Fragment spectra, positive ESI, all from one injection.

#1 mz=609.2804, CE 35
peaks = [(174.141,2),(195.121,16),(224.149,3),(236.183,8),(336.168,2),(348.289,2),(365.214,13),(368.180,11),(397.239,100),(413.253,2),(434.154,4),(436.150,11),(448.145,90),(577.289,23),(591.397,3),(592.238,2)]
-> [M+H]+ of C33H40N2O9; best candidate, uncertain: Reserpine, COC(=O)C1C2CC3c4[nH]c5cc(OC)ccc5c4CCN3CC2CC(OC(=O)c2cc(OC)c(OC)c(OC)c2)C1OC. A better scan would help confirm this. It comes off at 22.8 min.
Candidates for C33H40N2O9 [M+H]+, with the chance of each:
- Reserpine, COC(=O)C1C2CC3c4[nH]c5cc(OC)ccc5c4CCN3CC2CC(OC(=O)c2cc(OC)c(OC)c(OC)c2)C1OC: 0.50
- Methoserpidine, COC(=O)C1C2CC3c4[nH]c5ccc(OC)cc5c4CCN3CC2CC(OC(=O)c2cc(OC)c(OC)c(OC)c2)C1OC: 0.18
- COC(=O)C1C2CC3c4[nH]c5cc(CO)ccc5c4CCN3CC2CC(OC(=O)c2cc(OC)c(OC)c(OC)c2)C1OC: 0.03
- something else: 0.29
Peaks:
- 195.121 C8H19O5+
- 397.239 C25H33O4+

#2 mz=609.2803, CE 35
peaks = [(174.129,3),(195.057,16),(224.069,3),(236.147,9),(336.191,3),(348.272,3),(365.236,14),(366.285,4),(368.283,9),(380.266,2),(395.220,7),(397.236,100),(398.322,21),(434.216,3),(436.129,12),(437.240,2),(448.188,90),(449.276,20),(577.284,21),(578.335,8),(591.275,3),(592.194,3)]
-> [M+H]+ of C33H40N2O9; best candidate, uncertain: Reserpine, COC(=O)C1C2CC3c4[nH]c5cc(OC)ccc5c4CCN3CC2CC(OC(=O)c2cc(OC)c(OC)c(OC)c2)C1OC. A better scan would help confirm this. It comes off at 22.4 min.
Candidates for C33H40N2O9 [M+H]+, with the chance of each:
- Reserpine, COC(=O)C1C2CC3c4[nH]c5cc(OC)ccc5c4CCN3CC2CC(OC(=O)c2cc(OC)c(OC)c(OC)c2)C1OC: 0.51
- Methoserpidine, COC(=O)C1C2CC3c4[nH]c5ccc(OC)cc5c4CCN3CC2CC(OC(=O)c2cc(OC)c(OC)c(OC)c2)C1OC: 0.12
- something else: 0.37
Peaks:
- 236.147 C10H22NO5+

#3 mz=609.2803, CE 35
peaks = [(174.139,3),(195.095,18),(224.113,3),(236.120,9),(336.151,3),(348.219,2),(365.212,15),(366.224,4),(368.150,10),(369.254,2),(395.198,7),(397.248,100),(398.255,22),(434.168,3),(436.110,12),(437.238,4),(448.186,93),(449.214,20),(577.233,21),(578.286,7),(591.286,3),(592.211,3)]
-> [M+H]+ of C33H40N2O9; best candidate, uncertain: Reserpine, COC(=O)C1C2CC3c4[nH]c5cc(OC)ccc5c4CCN3CC2CC(OC(=O)c2cc(OC)c(OC)c(OC)c2)C1OC. A better scan would help confirm this. It comes off at 22.8 min.
Candidates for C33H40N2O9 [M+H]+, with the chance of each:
- Reserpine, COC(=O)C1C2CC3c4[nH]c5cc(OC)ccc5c4CCN3CC2CC(OC(=O)c2cc(OC)c(OC)c(OC)c2)C1OC: 0.53
- something else: 0.47
Peaks:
- 365.212 C24H29O3+
- 368.150 C21H22NO5+
- 397.248 C24H33N2O3+

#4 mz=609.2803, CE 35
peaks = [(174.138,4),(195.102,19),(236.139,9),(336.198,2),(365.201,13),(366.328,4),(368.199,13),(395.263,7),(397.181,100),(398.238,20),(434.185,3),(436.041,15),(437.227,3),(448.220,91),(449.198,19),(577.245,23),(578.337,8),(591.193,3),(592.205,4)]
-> [M+H]+ of C33H40N2O9; best candidate, uncertain: Reserpine, COC(=O)C1C2CC3c4[nH]c5cc(OC)ccc5c4CCN3CC2CC(OC(=O)c2cc(OC)c(OC)c(OC)c2)C1OC. A better scan would help confirm this. It comes off at 22.4 min.
Candidates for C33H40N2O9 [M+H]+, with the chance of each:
- Reserpine, COC(=O)C1C2CC3c4[nH]c5cc(OC)ccc5c4CCN3CC2CC(OC(=O)c2cc(OC)c(OC)c(OC)c2)C1OC: 0.52
- Methoserpidine, COC(=O)C1C2CC3c4[nH]c5ccc(OC)cc5c4CCN3CC2CC(OC(=O)c2cc(OC)c(OC)c(OC)c2)C1OC: 0.15
- COC(=O)C1=C(OC)C(OC(=O)c2cc(OC)c(OC)c(OC)c2)CC2CN3CCC4c5ccc(OC)cc5NC4C3CC12: 0.03
- COC(=O)C1C2CC3c4[nH]c5cc(CO)ccc5c4CCN3CC2CC(OC(=O)c2cc(OC)c(OC)c(OC)c2)C1OC: 0.03
- something else: 0.27
Peaks:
- 195.102 C11H15O3+
- 365.201 C26H25N2+
- 368.199 C26H26NO+
- 397.181 C27H25O3+
- 449.198 C27H29O6+

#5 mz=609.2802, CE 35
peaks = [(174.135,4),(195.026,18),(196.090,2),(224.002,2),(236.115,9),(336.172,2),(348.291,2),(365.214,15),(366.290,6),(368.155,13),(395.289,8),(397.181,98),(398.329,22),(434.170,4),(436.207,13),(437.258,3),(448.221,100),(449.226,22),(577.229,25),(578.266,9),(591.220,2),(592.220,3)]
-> [M+H]+ of C33H40N2O9; best candidate, uncertain: Reserpine, COC(=O)C1C2CC3c4[nH]c5cc(OC)ccc5c4CCN3CC2CC(OC(=O)c2cc(OC)c(OC)c(OC)c2)C1OC. A better scan would help confirm this. It comes off at 22.5 min.
Candidates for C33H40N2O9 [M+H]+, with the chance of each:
- Reserpine, COC(=O)C1C2CC3c4[nH]c5cc(OC)ccc5c4CCN3CC2CC(OC(=O)c2cc(OC)c(OC)c(OC)c2)C1OC: 0.52
- Methoserpidine, COC(=O)C1C2CC3c4[nH]c5ccc(OC)cc5c4CCN3CC2CC(OC(=O)c2cc(OC)c(OC)c(OC)c2)C1OC: 0.19
- something else: 0.29
Peaks:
- 195.026 C4H7N2O7+
- 397.181 C27H25O3+

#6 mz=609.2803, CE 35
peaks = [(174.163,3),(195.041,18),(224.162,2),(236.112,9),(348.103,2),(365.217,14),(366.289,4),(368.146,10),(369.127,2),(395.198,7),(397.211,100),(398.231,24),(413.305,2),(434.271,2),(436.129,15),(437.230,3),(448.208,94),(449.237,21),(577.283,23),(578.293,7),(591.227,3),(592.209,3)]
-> Likely Reserpine, COC(=O)C1C2CC3c4[nH]c5cc(OC)ccc5c4CCN3CC2CC(OC(=O)c2cc(OC)c(OC)c(OC)c2)C1OC or a close isomer (C33H40N2O9, [M+H]+). A better scan would help confirm this. It comes off at 22.9 min.
Candidates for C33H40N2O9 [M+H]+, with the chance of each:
- Reserpine, COC(=O)C1C2CC3c4[nH]c5cc(OC)ccc5c4CCN3CC2CC(OC(=O)c2cc(OC)c(OC)c(OC)c2)C1OC: 0.40
- Methoserpidine, COC(=O)C1C2CC3c4[nH]c5ccc(OC)cc5c4CCN3CC2CC(OC(=O)c2cc(OC)c(OC)c(OC)c2)C1OC: 0.15
- something else: 0.45
Peaks:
- 195.041 C8H7N2O4+
- 236.112 C9H18NO6+
- 365.217 C17H33O8+
- 397.211 C23H29N2O4+
- 398.231 C24H32NO4+

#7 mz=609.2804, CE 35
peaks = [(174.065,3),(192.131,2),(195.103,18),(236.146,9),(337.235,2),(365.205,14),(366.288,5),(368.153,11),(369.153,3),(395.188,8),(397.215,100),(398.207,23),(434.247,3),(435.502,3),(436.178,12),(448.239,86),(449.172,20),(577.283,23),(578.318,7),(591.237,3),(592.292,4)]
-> [M+H]+ of C33H40N2O9; best candidate, uncertain: Reserpine, COC(=O)C1C2CC3c4[nH]c5cc(OC)ccc5c4CCN3CC2CC(OC(=O)c2cc(OC)c(OC)c(OC)c2)C1OC. Class: Corynanthean-type alkaloids. It comes off at 22.5 min.
Candidates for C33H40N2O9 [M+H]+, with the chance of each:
- Reserpine, COC(=O)C1C2CC3c4[nH]c5cc(OC)ccc5c4CCN3CC2CC(OC(=O)c2cc(OC)c(OC)c(OC)c2)C1OC: 0.56
- Methoserpidine, COC(=O)C1C2CC3c4[nH]c5ccc(OC)cc5c4CCN3CC2CC(OC(=O)c2cc(OC)c(OC)c(OC)c2)C1OC: 0.07
- something else: 0.37
Peaks:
- 195.103 C11H15O3+
- 365.205 C19H29N2O5+
- 436.178 C25H26NO6+

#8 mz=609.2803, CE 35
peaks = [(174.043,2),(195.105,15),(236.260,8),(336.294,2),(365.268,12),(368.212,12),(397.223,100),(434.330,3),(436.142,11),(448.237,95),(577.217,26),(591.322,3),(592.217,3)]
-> [M+H]+ of C33H40N2O9; best candidate, uncertain: Reserpine, COC(=O)C1C2CC3c4[nH]c5cc(OC)ccc5c4CCN3CC2CC(OC(=O)c2cc(OC)c(OC)c(OC)c2)C1OC. A better scan would help confirm this. It comes off at 22.7 min.
Candidates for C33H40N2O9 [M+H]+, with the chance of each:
- Reserpine, COC(=O)C1C2CC3c4[nH]c5cc(OC)ccc5c4CCN3CC2CC(OC(=O)c2cc(OC)c(OC)c(OC)c2)C1OC: 0.51
- Methoserpidine, COC(=O)C1C2CC3c4[nH]c5ccc(OC)cc5c4CCN3CC2CC(OC(=O)c2cc(OC)c(OC)c(OC)c2)C1OC: 0.19
- something else: 0.30
Peaks:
- 397.223 C21H33O7+
- 436.142 C24H22NO7+

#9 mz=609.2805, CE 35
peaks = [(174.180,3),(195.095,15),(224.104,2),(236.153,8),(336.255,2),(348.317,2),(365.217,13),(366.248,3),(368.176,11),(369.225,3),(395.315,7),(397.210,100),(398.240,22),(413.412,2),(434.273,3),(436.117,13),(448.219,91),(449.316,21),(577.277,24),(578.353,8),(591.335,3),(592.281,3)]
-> [M+H]+ of C33H40N2O9; best candidate, uncertain: Reserpine, COC(=O)C1C2CC3c4[nH]c5cc(OC)ccc5c4CCN3CC2CC(OC(=O)c2cc(OC)c(OC)c(OC)c2)C1OC. Class: Corynanthean-type alkaloids. It comes off at 22.7 min.
Candidates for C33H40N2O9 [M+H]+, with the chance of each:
- Reserpine, COC(=O)C1C2CC3c4[nH]c5cc(OC)ccc5c4CCN3CC2CC(OC(=O)c2cc(OC)c(OC)c(OC)c2)C1OC: 0.56
- Methoserpidine, COC(=O)C1C2CC3c4[nH]c5ccc(OC)cc5c4CCN3CC2CC(OC(=O)c2cc(OC)c(OC)c(OC)c2)C1OC: 0.07
- something else: 0.37
Peaks:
- 365.217 C17H33O8+
- 397.210 C23H29N2O4+

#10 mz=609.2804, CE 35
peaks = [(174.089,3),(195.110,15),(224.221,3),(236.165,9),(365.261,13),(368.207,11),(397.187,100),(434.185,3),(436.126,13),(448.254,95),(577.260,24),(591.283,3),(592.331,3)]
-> [M+H]+ of C33H40N2O9; best candidate, uncertain: Reserpine, COC(=O)C1C2CC3c4[nH]c5cc(OC)ccc5c4CCN3CC2CC(OC(=O)c2cc(OC)c(OC)c(OC)c2)C1OC. A better scan would help confirm this. It comes off at 22.8 min.
Candidates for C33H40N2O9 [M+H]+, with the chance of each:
- Reserpine, COC(=O)C1C2CC3c4[nH]c5cc(OC)ccc5c4CCN3CC2CC(OC(=O)c2cc(OC)c(OC)c(OC)c2)C1OC: 0.53
- something else: 0.47
Peaks:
- 236.165 C14H22NO2+
- 365.261 C24H33N2O+
- 368.207 C19H30NO6+

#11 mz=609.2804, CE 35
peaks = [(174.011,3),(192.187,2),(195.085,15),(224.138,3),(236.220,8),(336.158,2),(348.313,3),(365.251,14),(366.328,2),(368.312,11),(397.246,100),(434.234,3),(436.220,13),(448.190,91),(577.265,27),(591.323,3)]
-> Likely Reserpine, COC(=O)C1C2CC3c4[nH]c5cc(OC)ccc5c4CCN3CC2CC(OC(=O)c2cc(OC)c(OC)c(OC)c2)C1OC or a close isomer (C33H40N2O9, [M+H]+). A better scan would help confirm this. It comes off at 22.8 min.
Candidates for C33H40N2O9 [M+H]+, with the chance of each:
- Reserpine, COC(=O)C1C2CC3c4[nH]c5cc(OC)ccc5c4CCN3CC2CC(OC(=O)c2cc(OC)c(OC)c(OC)c2)C1OC: 0.13
- Methoserpidine, COC(=O)C1C2CC3c4[nH]c5ccc(OC)cc5c4CCN3CC2CC(OC(=O)c2cc(OC)c(OC)c(OC)c2)C1OC: 0.07
- something else: 0.80
Peaks:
- 195.085 C7H15O6+
- 448.190 C30H26NO3+

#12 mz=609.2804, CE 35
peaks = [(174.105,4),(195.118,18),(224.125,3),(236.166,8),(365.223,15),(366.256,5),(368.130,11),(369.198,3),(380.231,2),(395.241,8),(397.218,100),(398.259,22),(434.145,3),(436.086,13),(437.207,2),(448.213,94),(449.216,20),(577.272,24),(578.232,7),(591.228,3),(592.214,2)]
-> Tentative composition C33H41N2O9+. It comes off at 22.4 min.

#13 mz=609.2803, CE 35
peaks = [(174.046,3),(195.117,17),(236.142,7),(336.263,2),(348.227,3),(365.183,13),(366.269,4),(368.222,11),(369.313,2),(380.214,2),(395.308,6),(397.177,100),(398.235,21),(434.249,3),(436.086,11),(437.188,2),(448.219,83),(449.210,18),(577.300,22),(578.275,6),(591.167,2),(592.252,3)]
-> [M+H]+ of C33H40N2O9; best candidate, uncertain: Reserpine, COC(=O)C1C2CC3c4[nH]c5cc(OC)ccc5c4CCN3CC2CC(OC(=O)c2cc(OC)c(OC)c(OC)c2)C1OC. A better scan would help confirm this. It comes off at 22.5 min.
Candidates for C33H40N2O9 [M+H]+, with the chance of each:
- Reserpine, COC(=O)C1C2CC3c4[nH]c5cc(OC)ccc5c4CCN3CC2CC(OC(=O)c2cc(OC)c(OC)c(OC)c2)C1OC: 0.52
- Methoserpidine, COC(=O)C1C2CC3c4[nH]c5ccc(OC)cc5c4CCN3CC2CC(OC(=O)c2cc(OC)c(OC)c(OC)c2)C1OC: 0.15
- COC(=O)C1=C(OC)C(OC(=O)c2cc(OC)c(OC)c(OC)c2)CC2CN3CCC4c5ccc(OC)cc5NC4C3CC12: 0.03
- COC(=O)C1C2CC3c4[nH]c5cc(CO)ccc5c4CCN3CC2CC(OC(=O)c2cc(OC)c(OC)c(OC)c2)C1OC: 0.03
- something else: 0.27
Peaks:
- 195.117 C15H15+
- 236.142 C17H18N+
- 368.222 C23H30NO3+

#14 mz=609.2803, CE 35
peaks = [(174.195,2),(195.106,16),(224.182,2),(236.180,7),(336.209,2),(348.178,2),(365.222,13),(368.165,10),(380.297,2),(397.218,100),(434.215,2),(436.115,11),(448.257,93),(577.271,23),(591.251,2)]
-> Tentative composition C33H41N2O9+. Class: Corynanthean-type alkaloids. It comes off at 22.8 min.
Peaks:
- 365.222 C23H29N2O2+
- 368.165 C25H22NO2+

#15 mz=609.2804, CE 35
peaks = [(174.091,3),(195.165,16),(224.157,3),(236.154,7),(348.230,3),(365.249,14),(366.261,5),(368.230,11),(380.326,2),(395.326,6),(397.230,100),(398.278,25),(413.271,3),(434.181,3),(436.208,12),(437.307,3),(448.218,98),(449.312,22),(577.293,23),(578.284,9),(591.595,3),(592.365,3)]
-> [M+H]+ of C33H40N2O9; best candidate, uncertain: Reserpine, COC(=O)C1C2CC3c4[nH]c5cc(OC)ccc5c4CCN3CC2CC(OC(=O)c2cc(OC)c(OC)c(OC)c2)C1OC. A better scan would help confirm this. It comes off at 22.4 min.
Candidates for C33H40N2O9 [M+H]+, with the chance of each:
- Reserpine, COC(=O)C1C2CC3c4[nH]c5cc(OC)ccc5c4CCN3CC2CC(OC(=O)c2cc(OC)c(OC)c(OC)c2)C1OC: 0.53
- Methoserpidine, COC(=O)C1C2CC3c4[nH]c5ccc(OC)cc5c4CCN3CC2CC(OC(=O)c2cc(OC)c(OC)c(OC)c2)C1OC: 0.19
- something else: 0.28
Peaks:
- 365.249 C25H33O2+

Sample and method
Organism listed for the study: Cucurbita maxima
Instrument: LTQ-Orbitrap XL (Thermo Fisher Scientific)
This injection: treatment: boiled; isolate: KDRI2022_SE67_CM0001; tissue: fruit; organism: Cucurbita maxima
Study: LC-MS analysis of boiled squash
